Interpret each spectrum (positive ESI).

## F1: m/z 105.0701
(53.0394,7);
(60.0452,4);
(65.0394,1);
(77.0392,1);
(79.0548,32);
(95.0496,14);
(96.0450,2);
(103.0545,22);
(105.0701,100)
Composition C8H9+; not identified further. Collision energy 27.5.

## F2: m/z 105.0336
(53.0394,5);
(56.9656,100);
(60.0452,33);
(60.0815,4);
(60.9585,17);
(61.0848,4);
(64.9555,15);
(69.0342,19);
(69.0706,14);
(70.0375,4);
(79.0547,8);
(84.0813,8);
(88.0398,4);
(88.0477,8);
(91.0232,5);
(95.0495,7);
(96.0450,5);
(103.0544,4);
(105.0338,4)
By mass alone: 69.0342 C4H5O+. Formula: undetermined. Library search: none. Collision energy 27.5.

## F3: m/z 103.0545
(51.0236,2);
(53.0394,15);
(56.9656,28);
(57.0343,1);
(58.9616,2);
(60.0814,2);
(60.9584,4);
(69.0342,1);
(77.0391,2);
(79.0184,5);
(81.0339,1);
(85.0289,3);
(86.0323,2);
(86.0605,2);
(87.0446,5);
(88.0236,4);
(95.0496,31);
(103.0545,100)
Tentative composition C8H7+. The call may need more than this one scan. Collision energy 27.5.

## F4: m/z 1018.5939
(79.0548,69) [C6H7+];
(81.0341,22) [C5H5O+];
(81.0705,100) [C6H9+];
(83.0861,18) [C6H11+];
(91.0547,69) [C7H7+];
(93.0703,80) [C7H9+];
(95.0496,23) [C6H7O+];
(95.0859,47) [C7H11+];
(97.0652,24) [C6H9O+];
(105.0702,54) [C8H9+];
(107.0858,50) [C8H11+];
(117.0701,29) [C9H9+];
(119.0857,35) [C9H11+];
(121.1013,26) [C9H13+];
(131.0855,33) [C10H11+];
(133.1011,36) [C10H13+];
(135.1167,24) [C10H15+];
(145.1011,29) [C11H13+];
(147.1167,20) [C11H15+];
(149.0960,19) [C10H13O+];
(159.1168,27) [C12H15+];
(255.1586,19) [C14H23O4+];
(269.1744,53) [C15H25O4+];
(275.2004,52) [C18H27O2+];
(349.2371,55) [C21H33O4+];
(449.2896,37) [C26H41O6+];
(463.3050,46) [C27H43O6+];
(543.3676,70)
Tentative composition C51H88NO19+. Collision energy 27.5.

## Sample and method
Species named by the depositors: Hypericum longistylum
MS platform: Q Exactive
Dataset: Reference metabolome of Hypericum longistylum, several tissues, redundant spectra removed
